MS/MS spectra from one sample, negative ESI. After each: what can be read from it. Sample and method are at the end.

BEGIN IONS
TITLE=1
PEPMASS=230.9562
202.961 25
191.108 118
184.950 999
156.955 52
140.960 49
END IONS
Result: Likely inorganic or metal-containing ion. Collision energy 20.

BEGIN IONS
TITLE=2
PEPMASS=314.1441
314.140 57 C15H24NO4S- precursor
300.028 25
185.100 999 C10H17OS- (C5H7NO3 lost)
185.061 28
167.090 33
164.927 24
146.961 31
137.892 42
136.932 33
109.029 22
84.045 59 C4H6NO-
74.025 51 C2H4NO2-
END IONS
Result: C15H24NO4S-; most likely C15H25NO4S as [M-H]-. No structure assigned. Collision energy 40.

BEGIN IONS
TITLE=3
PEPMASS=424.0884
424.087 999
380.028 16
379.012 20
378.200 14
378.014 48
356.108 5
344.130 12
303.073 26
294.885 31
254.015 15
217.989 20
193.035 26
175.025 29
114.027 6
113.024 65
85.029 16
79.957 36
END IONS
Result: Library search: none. Formula: undetermined. Precursor loses SO3 to 344.130. By mass alone: 113.024 C5H5O3-. Collision energy 20.

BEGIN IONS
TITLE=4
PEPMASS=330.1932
330.193 53 C16H28NO6- precursor
261.914 26
193.927 37
187.098 34
144.103 105 C7H14NO2- (C9H14O4 lost)
141.092 999 C8H13O2- (C8H15NO4 lost)
END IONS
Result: Best ion formula, uncertain: C16H28NO6-. Collision energy 10.

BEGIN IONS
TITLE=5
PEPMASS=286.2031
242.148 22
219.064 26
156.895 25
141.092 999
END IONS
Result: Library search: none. Tentative formulas, best first: C15H28NO4- (score 0.41, explains 44%). Collision energy 20.

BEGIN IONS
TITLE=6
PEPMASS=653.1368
653.136 999 C28H29O18- precursor
478.107 65
477.103 586 C22H21O12- (C6H8O6 lost)
440.229 30
341.123 33 C16H21O8-
287.022 39
203.001 86
END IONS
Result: C28H29O18-; most likely C28H30O18 as [M-H]-. No structure assigned. Collision energy 10.

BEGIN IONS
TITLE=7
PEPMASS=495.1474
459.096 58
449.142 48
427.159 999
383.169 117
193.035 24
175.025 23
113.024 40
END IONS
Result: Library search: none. Tentative formulas, best first: C18H27N2O14- (score 0.78, explains 91%). If C18H27N2O14-: assigned ions: 449.142 C17H25N2O12-, 113.024 C5H5O3-. Collision energy 20.

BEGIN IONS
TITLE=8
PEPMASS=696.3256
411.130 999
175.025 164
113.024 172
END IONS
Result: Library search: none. Tentative formulas, best first: C34H50NO14- (score 0.22, explains 100%). By mass alone: 113.024 C5H5O3-. Collision energy 20.

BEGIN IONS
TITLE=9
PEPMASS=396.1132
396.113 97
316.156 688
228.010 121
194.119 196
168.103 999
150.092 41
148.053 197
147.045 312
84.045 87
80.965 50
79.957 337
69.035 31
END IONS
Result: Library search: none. Tentative formulas, best first: C18H22NO7S- (score 0.72, explains 98%). If right, neutral C18H23NO7S, [M-H]-. If C18H22NO7S-: fragments: 316.156 C18H22NO4-, 194.119 C11H16NO2-, 168.103 C9H14NO2-, 150.092 C9H12NO-, 147.045 C9H7O2-, 84.045 C4H6NO-, 80.965 HO3S-. Precursor loses SO3 to 316.156. Collision energy 40.

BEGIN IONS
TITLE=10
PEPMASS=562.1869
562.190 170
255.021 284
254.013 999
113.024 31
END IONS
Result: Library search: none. Tentative formulas, best first: C27H33NO10P- (score 0.17, explains 100%). Collision energy 25.

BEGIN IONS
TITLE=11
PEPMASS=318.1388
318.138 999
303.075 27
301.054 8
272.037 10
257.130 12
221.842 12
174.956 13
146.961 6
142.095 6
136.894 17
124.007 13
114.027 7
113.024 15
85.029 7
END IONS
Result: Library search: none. Formula: undetermined. By mass alone: 113.024 C5H5O3-, 85.029 C4H5O2-. Collision energy 25.

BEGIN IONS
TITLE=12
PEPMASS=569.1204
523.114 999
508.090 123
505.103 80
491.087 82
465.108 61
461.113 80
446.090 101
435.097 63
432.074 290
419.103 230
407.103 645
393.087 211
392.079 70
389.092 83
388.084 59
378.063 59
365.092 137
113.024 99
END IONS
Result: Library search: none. Tentative formulas, best first: C30H21N2O10- (score 0.23, explains 100%). Precursor loses CH2O2 to 523.114, C6H8O6 to 393.087. By mass alone: 113.024 C5H5O3-. Collision energy 25.

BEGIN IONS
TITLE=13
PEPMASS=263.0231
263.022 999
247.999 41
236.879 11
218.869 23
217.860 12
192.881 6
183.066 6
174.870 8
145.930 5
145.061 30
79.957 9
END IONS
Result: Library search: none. Formula: undetermined. Precursor loses SO3 to 183.066. Collision energy 10.

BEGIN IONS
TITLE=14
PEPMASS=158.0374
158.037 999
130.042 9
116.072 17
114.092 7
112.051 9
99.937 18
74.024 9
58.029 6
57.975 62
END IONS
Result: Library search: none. Formula: undetermined. Precursor loses CO to 130.042. By mass alone: 58.029 C2H4NO-. Collision energy 30.

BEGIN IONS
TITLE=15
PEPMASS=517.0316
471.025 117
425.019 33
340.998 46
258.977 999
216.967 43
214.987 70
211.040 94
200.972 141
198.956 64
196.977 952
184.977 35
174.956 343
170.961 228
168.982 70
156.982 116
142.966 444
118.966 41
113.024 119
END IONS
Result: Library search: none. Formula: undetermined. Precursor loses CH2O2 to 471.025. By mass alone: 113.024 C5H5O3-. Collision energy 30.

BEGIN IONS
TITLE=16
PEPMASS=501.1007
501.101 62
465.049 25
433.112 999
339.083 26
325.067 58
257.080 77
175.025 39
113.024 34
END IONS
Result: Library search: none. Tentative formulas, best first: C19H21N2O14- (score 0.67, explains 86%). If C19H21N2O14-: assigned ions: 325.067 C13H13N2O8-, 257.080 C10H13N2O6-. Collision energy 15.

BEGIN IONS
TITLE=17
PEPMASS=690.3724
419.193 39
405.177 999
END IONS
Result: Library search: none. Tentative formulas, best first: C33H56NO14- (score 0.34, explains 100%). Collision energy 20.

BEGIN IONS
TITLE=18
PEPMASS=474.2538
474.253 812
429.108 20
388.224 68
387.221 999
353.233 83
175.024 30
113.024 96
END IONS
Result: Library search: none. Tentative formulas, best first: C23H40NO7S- (score 0.34, explains 90%). Collision energy 25.

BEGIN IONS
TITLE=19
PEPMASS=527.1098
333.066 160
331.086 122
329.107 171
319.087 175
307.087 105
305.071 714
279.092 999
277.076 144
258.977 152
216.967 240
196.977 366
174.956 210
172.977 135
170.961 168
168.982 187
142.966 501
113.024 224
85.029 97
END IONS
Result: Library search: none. Formula: undetermined. By mass alone: 113.024 C5H5O3-, 85.029 C4H5O2-. Collision energy 40.

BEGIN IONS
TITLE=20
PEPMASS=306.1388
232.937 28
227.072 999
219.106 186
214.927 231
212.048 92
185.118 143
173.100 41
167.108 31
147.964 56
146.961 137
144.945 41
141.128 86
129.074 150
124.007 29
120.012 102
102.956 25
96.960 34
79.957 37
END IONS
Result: Composition C13H24NO5S-; not identified further. This scan alone may not settle the call. Some main peaks are unassigned, so the spectrum may be mixed. Collision energy 40.

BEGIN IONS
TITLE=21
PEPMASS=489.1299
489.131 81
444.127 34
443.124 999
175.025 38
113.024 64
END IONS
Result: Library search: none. Formula: undetermined. Precursor loses CH2O2 to 443.124. By mass alone: 113.024 C5H5O3-. Collision energy 20.

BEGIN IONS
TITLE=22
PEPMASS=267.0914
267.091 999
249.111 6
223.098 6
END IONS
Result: Composition C10H19O6S-; not identified further. This scan alone may not settle the call. Collision energy 10.

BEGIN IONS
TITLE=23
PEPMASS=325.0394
325.039 999 C14H13O7S- precursor
245.082 12 C14H13O4- (SO3 lost)
175.025 9 C6H7O6- (C8H6OS lost)
174.956 6
149.061 5 C9H9O2- (C5H4O5S lost)
113.024 17 C5H5O3-
END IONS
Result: Best ion formula, uncertain: C14H13O7S-. Collision energy 10.

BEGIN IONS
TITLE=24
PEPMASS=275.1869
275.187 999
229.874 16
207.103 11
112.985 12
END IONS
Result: Composition C14H27O5-; not identified further. This scan alone may not settle the call. Collision energy 10.

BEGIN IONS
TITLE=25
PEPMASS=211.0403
211.040 999 C13H7O3- precursor
182.955 7
167.050 28 C12H7O- (CO2 lost)
138.965 9
END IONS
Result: C13H7O3-; most likely C13H8O3 as [M-H]-. No structure assigned. Collision energy 30.
Possible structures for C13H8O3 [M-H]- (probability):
- 0.13 urolithin B, O=c1oc2cc(O)ccc2c2ccccc12
- 0.04 Dibenzofuran-4-carboxylic acid, O=C(O)c1cccc2c1oc1ccccc12
- 0.03 1-hydroxybenzo[f]chromen-3-one, O=c1cc(O)c2c(ccc3ccccc32)o1
- 0.80 none of these

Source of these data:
Species named by the depositors: Homo sapiens
Project: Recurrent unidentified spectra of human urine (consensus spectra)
